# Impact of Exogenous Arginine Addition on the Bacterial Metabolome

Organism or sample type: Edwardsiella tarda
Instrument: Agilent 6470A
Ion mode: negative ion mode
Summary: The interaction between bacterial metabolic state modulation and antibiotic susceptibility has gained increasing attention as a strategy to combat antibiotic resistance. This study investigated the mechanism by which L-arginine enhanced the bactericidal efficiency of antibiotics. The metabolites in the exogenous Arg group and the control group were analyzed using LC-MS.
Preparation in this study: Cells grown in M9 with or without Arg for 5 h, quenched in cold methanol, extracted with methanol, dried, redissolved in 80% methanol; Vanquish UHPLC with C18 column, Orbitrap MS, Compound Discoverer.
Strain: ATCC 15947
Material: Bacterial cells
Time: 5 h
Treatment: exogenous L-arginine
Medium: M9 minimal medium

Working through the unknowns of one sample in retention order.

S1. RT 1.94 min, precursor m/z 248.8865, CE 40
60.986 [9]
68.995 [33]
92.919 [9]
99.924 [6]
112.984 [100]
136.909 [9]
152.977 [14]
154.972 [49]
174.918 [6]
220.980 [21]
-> Reads as inorganic or metal-containing ion. The spectrum may be mixed.

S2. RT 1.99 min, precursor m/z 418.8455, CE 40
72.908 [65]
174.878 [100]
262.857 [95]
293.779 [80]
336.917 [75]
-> Reads as inorganic or metal-containing ion. The spectrum may be mixed.

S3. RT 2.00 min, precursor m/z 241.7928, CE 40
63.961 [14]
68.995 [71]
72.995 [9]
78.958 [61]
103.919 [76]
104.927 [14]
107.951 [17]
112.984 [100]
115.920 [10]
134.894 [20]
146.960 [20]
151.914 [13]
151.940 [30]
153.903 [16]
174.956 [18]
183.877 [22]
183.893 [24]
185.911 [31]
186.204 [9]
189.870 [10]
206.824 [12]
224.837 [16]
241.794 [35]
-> Reads as inorganic or metal-containing ion. The spectrum may be mixed.

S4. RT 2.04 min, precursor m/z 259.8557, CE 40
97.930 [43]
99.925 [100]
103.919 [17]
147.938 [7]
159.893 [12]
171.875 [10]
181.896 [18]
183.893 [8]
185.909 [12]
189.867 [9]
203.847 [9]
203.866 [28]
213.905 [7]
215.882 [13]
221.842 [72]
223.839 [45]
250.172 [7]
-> Reads as inorganic or metal-containing ion. The spectrum may be mixed.

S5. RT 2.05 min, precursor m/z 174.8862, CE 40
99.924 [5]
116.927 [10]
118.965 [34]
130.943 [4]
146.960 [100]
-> Reads as inorganic or metal-containing ion. The spectrum may be mixed.

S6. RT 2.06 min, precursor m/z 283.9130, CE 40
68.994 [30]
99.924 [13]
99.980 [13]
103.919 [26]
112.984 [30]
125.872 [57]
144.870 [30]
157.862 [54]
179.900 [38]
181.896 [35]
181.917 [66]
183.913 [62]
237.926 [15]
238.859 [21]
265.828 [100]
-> Reads as inorganic or metal-containing ion. The spectrum may be mixed.

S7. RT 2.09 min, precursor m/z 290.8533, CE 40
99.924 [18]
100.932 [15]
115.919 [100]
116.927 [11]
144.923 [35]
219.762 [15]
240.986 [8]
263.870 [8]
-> Reads as inorganic or metal-containing ion.

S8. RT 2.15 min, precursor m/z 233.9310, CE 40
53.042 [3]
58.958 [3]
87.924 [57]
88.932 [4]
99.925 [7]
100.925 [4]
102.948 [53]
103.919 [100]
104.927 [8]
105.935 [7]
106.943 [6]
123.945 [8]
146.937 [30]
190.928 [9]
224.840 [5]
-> Reads as inorganic or metal-containing ion.

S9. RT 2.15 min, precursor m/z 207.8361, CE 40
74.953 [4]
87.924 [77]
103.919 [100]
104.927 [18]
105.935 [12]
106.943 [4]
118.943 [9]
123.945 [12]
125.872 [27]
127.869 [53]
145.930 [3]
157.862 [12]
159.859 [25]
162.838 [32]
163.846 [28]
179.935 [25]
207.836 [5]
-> Reads as inorganic or metal-containing ion. The spectrum may be mixed.

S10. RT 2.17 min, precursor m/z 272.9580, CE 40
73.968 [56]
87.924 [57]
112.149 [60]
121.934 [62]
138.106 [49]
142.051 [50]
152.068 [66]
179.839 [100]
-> Reads as inorganic or metal-containing ion. This scan alone may not settle the call.

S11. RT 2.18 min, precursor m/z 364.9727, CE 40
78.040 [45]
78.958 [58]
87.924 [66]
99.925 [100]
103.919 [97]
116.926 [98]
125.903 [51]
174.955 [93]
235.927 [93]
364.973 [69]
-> Reads as inorganic or metal-containing ion.

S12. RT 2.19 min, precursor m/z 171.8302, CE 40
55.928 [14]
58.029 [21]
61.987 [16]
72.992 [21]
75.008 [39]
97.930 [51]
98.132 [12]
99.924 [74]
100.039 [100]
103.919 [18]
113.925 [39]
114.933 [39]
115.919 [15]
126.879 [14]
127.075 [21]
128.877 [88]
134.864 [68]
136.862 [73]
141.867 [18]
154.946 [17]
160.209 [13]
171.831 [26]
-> Reads as inorganic or metal-containing ion. The spectrum may be mixed.

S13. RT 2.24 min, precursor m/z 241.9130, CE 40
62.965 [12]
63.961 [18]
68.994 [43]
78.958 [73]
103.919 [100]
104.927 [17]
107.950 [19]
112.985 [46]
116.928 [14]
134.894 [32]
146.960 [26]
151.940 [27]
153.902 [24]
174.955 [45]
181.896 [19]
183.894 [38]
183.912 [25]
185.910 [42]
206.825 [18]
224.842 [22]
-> Reads as inorganic or metal-containing ion. The spectrum may be mixed.

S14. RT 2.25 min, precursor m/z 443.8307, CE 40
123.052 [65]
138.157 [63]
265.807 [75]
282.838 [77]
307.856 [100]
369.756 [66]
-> Reads as inorganic or metal-containing ion.

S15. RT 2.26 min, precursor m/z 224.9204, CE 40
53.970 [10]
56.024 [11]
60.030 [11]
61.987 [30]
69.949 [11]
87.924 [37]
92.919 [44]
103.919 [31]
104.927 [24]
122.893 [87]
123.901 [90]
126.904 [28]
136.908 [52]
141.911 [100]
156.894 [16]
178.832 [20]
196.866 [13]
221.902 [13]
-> Reads as inorganic or metal-containing ion. The spectrum may be mixed.

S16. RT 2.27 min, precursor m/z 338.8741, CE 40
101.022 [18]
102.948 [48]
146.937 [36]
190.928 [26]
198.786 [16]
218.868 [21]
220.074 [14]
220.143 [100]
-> Reads as inorganic or metal-containing ion. This scan alone may not settle the call. The spectrum may be mixed.

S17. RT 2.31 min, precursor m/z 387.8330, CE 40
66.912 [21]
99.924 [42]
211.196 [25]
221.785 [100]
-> Reads as inorganic or metal-containing ion.

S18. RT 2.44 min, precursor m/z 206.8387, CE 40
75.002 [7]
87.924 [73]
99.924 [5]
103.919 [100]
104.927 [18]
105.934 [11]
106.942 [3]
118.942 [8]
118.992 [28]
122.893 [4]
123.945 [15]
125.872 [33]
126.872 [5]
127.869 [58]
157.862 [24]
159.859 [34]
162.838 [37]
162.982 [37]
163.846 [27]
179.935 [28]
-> Reads as inorganic or metal-containing ion. The spectrum may be mixed.

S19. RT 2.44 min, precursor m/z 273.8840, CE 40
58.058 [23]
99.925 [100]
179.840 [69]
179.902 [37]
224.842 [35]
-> Reads as inorganic or metal-containing ion.
